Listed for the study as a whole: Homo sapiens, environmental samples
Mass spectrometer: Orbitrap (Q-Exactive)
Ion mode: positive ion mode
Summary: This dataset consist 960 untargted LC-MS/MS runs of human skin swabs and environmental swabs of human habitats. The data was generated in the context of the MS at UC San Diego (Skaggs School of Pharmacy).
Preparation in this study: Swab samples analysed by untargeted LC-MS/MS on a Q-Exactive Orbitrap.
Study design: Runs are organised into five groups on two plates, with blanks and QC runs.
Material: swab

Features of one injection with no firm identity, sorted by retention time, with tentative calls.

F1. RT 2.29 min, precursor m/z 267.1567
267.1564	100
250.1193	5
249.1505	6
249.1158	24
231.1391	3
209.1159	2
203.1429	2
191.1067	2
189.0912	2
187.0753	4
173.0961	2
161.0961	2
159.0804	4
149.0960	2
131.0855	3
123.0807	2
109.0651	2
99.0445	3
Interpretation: Best ion formula, uncertain: C13H24NaO4+. The call may need more than this one scan.

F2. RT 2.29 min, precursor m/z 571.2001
343.1028	2
319.1177	3
239.0916	3
221.0846	2
220.1047	5
219.1013	18	C13H15O3+
205.0857	4
199.0628	3
193.0887	2
189.0937	2
182.0529	12
181.0883	3
181.0494	100	C9H9O4+
173.0596	2
167.0703	7	C9H11O3+
155.0723	3
140.0468	2
85.0291	2
Interpretation: C26H35O14+; most likely C26H34O14 as [M+H]+. No structure assigned.

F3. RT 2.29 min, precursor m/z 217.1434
217.1433	100	C11H21O4+ (precursor)
201.0911	11
189.0909	27
174.0675	9
159.0803	9
151.0753	8	C9H11O2+ (loss of C2H10O2)
143.1068	7	C8H15O2+ (loss of C3H6O2)
131.0855	7	C10H11+ (loss of CH10O4)
126.0995	6
125.0962	56
123.0806	5
107.0858	34	C8H11+ (loss of C3H10O4)
98.1049	8
97.1016	89	C7H13+ (loss of C4H8O4)
83.0861	29	C6H11+ (loss of C5H10O4)
83.0497	5	C5H7O+ (loss of C6H14O3)
81.0704	16	C6H9+ (loss of C5H12O4)
79.0548	32	C6H7+ (loss of C5H14O4)
Interpretation: C11H21O4+; most likely C11H20O4 as [M+H]+. No structure assigned.

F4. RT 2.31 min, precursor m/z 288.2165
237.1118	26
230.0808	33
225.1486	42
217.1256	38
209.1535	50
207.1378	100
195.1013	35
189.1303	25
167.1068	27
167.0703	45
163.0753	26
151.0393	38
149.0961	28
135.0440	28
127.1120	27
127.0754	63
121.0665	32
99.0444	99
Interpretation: Composition C15H30NO4+; not identified further. A better scan would help confirm this.

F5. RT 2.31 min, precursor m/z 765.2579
765.2569	100	C34H46NaO18+ (precursor)
605.2291	1
604.2080	8
603.2053	25	C28H36NaO13+ (loss of C6H10O5)
602.2049	1
601.1976	3
449.1494	1	C15H29O15+
441.1600	3
440.1464	1
353.1998	1
309.0996	1
291.9879	1
250.1198	1
249.1123	7	C14H17O4+
185.0445	4	C8H9O5+
181.0514	1
163.0406	1
112.9602	1
Interpretation: [M+Na]+ of C34H46O18; probably Eleutheroside E, COc1cc(C2OCC3C(c4cc(OC)c(OC5OC(CO)C(O)C(O)C5O)c(OC)c4)OCC23)cc(OC)c1OC1OC(CO)C(O)C(O)C1O or a near isomer.
Candidates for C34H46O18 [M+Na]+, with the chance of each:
  85% Eleutheroside E, COc1cc(C2OCC3C(c4cc(OC)c(OC5OC(CO)C(O)C(O)C5O)c(OC)c4)OCC23)cc(OC)c1OC1OC(CO)C(O)C(O)C1O
  15% other

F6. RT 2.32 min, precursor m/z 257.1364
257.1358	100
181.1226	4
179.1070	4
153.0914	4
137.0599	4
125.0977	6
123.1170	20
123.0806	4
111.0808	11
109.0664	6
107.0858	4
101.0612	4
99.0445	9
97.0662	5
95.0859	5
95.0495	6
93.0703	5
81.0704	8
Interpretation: Small ions: 107.0858 C8H11+, 95.0859 C7H11+, 93.0703 C7H9+, 81.0704 C6H9+. No formula scored well. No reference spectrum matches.

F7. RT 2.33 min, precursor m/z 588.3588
588.3593	20	C26H54NO13+ (precursor)
544.3040	10
543.3008	36	C24H47O13+ (loss of C2H7N)
249.1120	18	C14H17O4+
229.1437	10	C12H21O4+
211.0963	27	C11H15O4+
193.0861	11	C11H13O3+
182.0556	11
181.0494	100	C9H9O4+
177.1149	10	C11H15NO+•
173.0811	9	C8H13O4+
167.0702	8	C9H11O3+
155.0702	18	C8H11O3+
133.0861	46	C6H13O3+
111.0443	14	C6H7O2+
99.0446	21	C5H7O2+
89.0603	61	C4H9O2+
87.0446	26	C4H7O2+
Interpretation: C26H54NO13+; most likely C26H50O13 as [M+NH4]+. No structure assigned.

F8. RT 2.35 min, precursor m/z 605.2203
605.2202	100	C28H38NaO13+ (precursor)
590.2063	1
445.1834	2	C22H30NaO8+ (loss of C6H8O5)
397.1257	2	C20H22NaO7+
249.1153	1
189.0520	1	C9H10NaO3+
177.1147	1
173.0824	1
155.0724	1
133.0861	3	C6H13O3+
125.0608	1	C7H9O2+
111.0454	1
99.0443	2	C5H7O2+
89.0602	5	C4H9O2+
87.0455	1
Interpretation: C28H38NaO13+; most likely C28H38O13 as [M+Na]+. No structure assigned. A better scan would help confirm this.
Candidates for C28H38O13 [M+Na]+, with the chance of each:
  39% Lyoniresinol 9'-glucoside, COc1cc(C2c3c(cc(OC)c(O)c3OC)CC(CO)C2COC2OC(CO)C(O)C(O)C2O)cc(OC)c1O
  7% Lyoniresinol 9-glucoside, COc1cc(C2c3c(cc(OC)c(O)c3OC)CC(COC3OC(CO)C(O)C(O)C3O)C2CO)cc(OC)c1O
  54% other
